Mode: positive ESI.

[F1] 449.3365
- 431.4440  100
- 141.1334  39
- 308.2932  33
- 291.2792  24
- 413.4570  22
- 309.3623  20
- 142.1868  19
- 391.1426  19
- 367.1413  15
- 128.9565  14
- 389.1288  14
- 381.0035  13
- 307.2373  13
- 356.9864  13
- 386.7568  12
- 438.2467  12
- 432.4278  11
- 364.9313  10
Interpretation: Tentative composition C26H45N2O4+. A better scan would help confirm this. Some main peaks are unassigned, so the spectrum may be mixed. tR 13.3 min.

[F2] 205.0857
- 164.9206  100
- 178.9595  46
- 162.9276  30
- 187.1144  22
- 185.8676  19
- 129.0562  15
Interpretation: Reads as inorganic or metal-containing ion. A better scan would help confirm this. Estimated probability 0.78. tR 13.5 min.

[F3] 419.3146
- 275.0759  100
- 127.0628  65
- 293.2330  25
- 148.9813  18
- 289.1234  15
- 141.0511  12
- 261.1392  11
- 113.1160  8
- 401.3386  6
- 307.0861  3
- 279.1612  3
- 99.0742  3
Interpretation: The ion is C26H43O4+. A better scan would help confirm this. Some main peaks are unassigned, so the spectrum may be mixed. tR 13.6 min.

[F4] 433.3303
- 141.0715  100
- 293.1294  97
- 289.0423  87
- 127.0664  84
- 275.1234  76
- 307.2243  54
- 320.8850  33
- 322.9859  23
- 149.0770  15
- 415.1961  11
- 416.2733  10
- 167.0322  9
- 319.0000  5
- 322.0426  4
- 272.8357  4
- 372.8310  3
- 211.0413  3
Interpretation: Tentative composition C27H45O4+. A better scan would help confirm this. Some main peaks are unassigned, so the spectrum may be mixed. tR 13.7 min.

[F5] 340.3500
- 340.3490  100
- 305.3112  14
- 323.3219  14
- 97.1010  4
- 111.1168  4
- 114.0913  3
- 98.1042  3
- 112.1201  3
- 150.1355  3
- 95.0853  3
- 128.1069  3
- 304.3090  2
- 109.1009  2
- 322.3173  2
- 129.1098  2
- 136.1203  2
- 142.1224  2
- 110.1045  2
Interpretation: Small ions: 128.1069 C7H14NO+, 114.0913 C6H12NO+, 111.1168 C8H15+, 109.1009 C8H13+, 97.1010 C7H13+, 95.0853 C7H11+. tR 13.7 min.

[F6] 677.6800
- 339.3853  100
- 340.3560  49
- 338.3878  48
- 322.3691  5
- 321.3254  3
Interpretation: Tentative composition C44H87N2O2+. What was isolated is the M+2 isotope of that ion. Estimated probability 0.78. tR 13.8 min.

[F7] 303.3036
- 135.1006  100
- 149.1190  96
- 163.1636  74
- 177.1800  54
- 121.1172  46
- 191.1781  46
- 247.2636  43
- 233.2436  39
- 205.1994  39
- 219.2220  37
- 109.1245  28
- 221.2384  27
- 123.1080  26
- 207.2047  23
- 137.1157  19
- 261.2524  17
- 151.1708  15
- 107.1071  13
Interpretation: The ion is C22H39+. A better scan would help confirm this. Some main peaks are unassigned, so the spectrum may be mixed. tR 13.8 min.

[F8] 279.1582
- 149.0233  100 = C8H5O3+
- 95.0853  9 = C7H11+
- 261.2579  8
- 262.1798  7
- 109.1009  6 = C8H13+
- 123.1163  3
- 135.1167  3
- 149.1330  3
- 137.1327  3
Interpretation: Likely formula C16H22O4 ([M+H]+, ion C16H23O4+). Class: Benzene and substituted derivatives. Estimated probability 0.96. tR 13.8 min.
Ranked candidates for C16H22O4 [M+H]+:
  0.30 Dibutyl phthalate, CCCCOC(=O)c1ccccc1C(=O)OCCCC
  0.07 Diisobutyl phthalate, CC(C)COC(=O)c1ccccc1C(=O)OCC(C)C
  0.05 MEHP, CCCCC(CC)COC(=O)c1ccccc1C(=O)O
  0.58 other

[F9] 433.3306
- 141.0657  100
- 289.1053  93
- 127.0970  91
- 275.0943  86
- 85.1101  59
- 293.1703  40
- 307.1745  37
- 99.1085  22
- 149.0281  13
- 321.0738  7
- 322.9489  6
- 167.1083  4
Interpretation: Tentative composition C27H45O4+. A better scan would help confirm this. Some main peaks are unassigned, so the spectrum may be mixed. tR 14.0 min.

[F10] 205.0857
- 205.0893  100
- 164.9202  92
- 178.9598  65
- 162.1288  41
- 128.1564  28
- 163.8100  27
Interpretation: Reads as inorganic or metal-containing ion. A better scan would help confirm this. Estimated probability 0.78. tR 14.1 min.

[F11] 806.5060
- 588.3198  100 = C36H43N3NaO3+
- 370.1232  58 = C27H16NO+
- 241.1031  9
Interpretation: Likely formula C48H69N3O6 ([M+Na]+, ion C48H69N3NaO6+). Class: Benzene and substituted derivatives. A better scan would help confirm this. Estimated probability 0.75. tR 14.1 min.
Ranked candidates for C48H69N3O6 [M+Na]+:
  0.30 Irganox 3114, CC(C)(C)c1cc(Cn2c(=O)n(Cc3cc(C(C)(C)C)c(O)c(C(C)(C)C)c3)c(=O)n(Cc3cc(C(C)(C)C)c(O)c(C(C)(C)C)c3)c2=O)cc(C(C)(C)C)c1O
  0.70 other

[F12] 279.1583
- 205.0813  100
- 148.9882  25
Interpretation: Likely formula C16H22O4 ([M+H]+, ion C16H23O4+). Some main peaks are unassigned, so the spectrum may be mixed. tR 14.3 min.

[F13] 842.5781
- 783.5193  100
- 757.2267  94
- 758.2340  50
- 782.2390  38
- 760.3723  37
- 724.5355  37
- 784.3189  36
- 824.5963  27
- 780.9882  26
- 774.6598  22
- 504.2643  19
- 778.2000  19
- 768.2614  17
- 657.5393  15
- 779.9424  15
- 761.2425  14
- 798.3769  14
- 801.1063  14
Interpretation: Tentative composition C50H76N5O6+. This ion alone may not settle the call. Some main peaks are unassigned, so the spectrum may be mixed. tR 14.3 min.

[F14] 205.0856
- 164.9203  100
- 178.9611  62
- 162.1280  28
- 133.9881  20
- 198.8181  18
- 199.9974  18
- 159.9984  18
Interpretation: Reads as inorganic or metal-containing ion. A better scan would help confirm this. Estimated probability 0.78. tR 14.8 min.

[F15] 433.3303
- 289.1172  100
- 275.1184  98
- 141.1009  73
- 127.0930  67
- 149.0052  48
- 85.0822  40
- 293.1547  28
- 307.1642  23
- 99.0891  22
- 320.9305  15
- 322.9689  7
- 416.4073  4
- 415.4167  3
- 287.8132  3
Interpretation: Tentative composition C27H45O4+. A better scan would help confirm this. Some main peaks are unassigned, so the spectrum may be mixed. tR 14.9 min.

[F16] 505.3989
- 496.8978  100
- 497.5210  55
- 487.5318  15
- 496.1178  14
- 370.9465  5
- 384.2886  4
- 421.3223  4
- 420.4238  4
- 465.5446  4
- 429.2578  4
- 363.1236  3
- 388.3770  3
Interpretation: Tentative composition C30H53N2O4+. A better scan would help confirm this. Some main peaks are unassigned, so the spectrum may be mixed. tR 14.9 min.

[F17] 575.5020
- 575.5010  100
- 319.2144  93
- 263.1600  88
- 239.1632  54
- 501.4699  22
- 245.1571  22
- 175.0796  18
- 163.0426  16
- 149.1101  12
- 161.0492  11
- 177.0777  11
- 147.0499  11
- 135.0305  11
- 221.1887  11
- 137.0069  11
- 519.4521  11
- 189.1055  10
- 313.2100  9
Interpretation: The ion is C37H67O4+. A better scan would help confirm this. Some main peaks are unassigned, so the spectrum may be mixed. tR 15.1 min.

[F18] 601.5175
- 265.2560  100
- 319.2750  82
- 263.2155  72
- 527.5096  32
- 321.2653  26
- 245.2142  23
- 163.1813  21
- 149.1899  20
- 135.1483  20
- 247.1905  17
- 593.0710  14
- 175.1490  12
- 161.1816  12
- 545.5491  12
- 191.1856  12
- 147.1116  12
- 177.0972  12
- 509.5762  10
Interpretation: Tentative composition C39H69O4+. A better scan would help confirm this. Some main peaks are unassigned, so the spectrum may be mixed. tR 15.3 min.

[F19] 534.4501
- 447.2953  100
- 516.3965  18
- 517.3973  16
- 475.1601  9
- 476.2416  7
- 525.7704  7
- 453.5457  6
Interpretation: Tentative composition C33H60NO4+. A better scan would help confirm this. Some main peaks are unassigned, so the spectrum may be mixed. tR 15.4 min.

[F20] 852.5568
- 282.9355  100
- 592.5014  38
- 570.5626  36 = C39H72NO+
- 610.5106  9
Interpretation: Tentative composition C43H83NO13P+. This ion alone may not settle the call. Estimated probability 0.56. tR 15.7 min.

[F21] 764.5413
- 194.9695  100 = C4H4O7P+
- 592.5564  100
- 570.5684  79
- 610.6627  8
- 522.3146  5
- 591.5967  4
- 569.6447  3
Interpretation: Tentative composition C40H79NO10P+. A better scan would help confirm this. Estimated probability 0.71. tR 16.0 min.

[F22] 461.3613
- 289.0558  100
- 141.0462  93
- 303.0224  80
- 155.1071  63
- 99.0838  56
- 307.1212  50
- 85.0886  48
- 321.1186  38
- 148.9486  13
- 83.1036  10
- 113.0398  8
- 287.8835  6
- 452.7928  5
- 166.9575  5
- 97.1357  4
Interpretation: The ion is C29H49O4+. A better scan would help confirm this. Some main peaks are unassigned, so the spectrum may be mixed. tR 16.1 min.

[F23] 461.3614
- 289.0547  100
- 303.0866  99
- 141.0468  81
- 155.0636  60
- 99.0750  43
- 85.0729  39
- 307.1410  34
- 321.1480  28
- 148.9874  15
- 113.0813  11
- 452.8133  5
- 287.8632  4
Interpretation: The ion is C29H49O4+. A better scan would help confirm this. Some main peaks are unassigned, so the spectrum may be mixed. tR 16.7 min.

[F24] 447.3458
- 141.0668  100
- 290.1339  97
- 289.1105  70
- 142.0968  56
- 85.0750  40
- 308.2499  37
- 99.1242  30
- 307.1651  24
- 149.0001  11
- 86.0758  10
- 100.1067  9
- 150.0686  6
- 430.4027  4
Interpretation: Tentative composition C28H47O4+. A better scan would help confirm this. Some main peaks are unassigned, so the spectrum may be mixed. tR 16.9 min.

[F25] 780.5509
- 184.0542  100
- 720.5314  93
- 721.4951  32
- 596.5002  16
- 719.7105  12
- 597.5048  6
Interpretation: The ion is C44H79NO8P+. A better scan would help confirm this. Some main peaks are unassigned, so the spectrum may be mixed. tR 17.0 min.

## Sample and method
Organism or sample type: Homo sapiens
Instrument: LTQ Velos ETD
Material: blood plasma
Clinical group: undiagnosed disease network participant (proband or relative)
Method: LC-MS/MS lipidomics, positive mode
Study: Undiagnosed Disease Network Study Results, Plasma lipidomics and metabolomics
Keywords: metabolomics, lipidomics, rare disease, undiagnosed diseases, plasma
